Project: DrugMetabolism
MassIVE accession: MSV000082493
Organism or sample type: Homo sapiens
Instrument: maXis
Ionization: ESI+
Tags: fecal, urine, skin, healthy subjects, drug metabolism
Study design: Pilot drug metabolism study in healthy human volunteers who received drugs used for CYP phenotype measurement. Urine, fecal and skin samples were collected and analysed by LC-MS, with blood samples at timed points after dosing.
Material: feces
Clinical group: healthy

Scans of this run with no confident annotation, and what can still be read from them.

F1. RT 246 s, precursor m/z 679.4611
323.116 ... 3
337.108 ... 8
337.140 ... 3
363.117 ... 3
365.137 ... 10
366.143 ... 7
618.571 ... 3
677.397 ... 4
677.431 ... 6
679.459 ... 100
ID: Best ion formula, uncertain: C33H68NaO12+. This ion alone may not settle the call.

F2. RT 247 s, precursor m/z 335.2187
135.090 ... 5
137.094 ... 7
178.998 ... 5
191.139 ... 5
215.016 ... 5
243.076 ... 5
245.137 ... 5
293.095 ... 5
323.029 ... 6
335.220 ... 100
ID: Best ion formula, uncertain: C18H32NaO4+. This scan alone may not settle the call.

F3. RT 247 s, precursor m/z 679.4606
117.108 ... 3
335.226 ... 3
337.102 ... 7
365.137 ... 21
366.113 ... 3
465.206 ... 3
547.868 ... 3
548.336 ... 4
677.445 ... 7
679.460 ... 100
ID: Best ion formula, uncertain: C33H68NaO12+. This ion alone may not settle the call.

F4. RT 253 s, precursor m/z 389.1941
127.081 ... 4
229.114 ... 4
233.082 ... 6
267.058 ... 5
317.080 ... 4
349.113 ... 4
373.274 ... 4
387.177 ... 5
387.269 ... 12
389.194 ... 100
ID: Best ion formula, uncertain: C20H30NaO6+. This scan alone may not settle the call.

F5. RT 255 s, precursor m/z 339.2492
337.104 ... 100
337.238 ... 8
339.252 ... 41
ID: Best ion formula, uncertain: C18H36NaO4+. This scan alone may not settle the call. Some main peaks are unassigned, so the spectrum may be mixed.

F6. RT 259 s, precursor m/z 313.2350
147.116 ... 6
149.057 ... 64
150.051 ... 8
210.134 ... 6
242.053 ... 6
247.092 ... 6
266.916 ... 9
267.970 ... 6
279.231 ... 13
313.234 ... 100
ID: Composition C18H33O4+; not identified further. This scan alone may not settle the call.

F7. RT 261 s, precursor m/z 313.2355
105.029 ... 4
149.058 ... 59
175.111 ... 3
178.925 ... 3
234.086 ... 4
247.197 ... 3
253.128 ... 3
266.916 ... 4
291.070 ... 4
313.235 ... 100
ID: Ion C18H33O4+, likely [M+H]+ of C18H32O4; structure open. This scan alone may not settle the call. (p = 0.76).
Annotated peaks: 149.058: C9H9O2+; 313.235: C18H33O4+ (precursor)

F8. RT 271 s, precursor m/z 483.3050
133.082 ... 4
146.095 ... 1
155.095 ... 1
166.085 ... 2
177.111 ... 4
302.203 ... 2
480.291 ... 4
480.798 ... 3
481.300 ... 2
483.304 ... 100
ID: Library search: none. No confident formula.
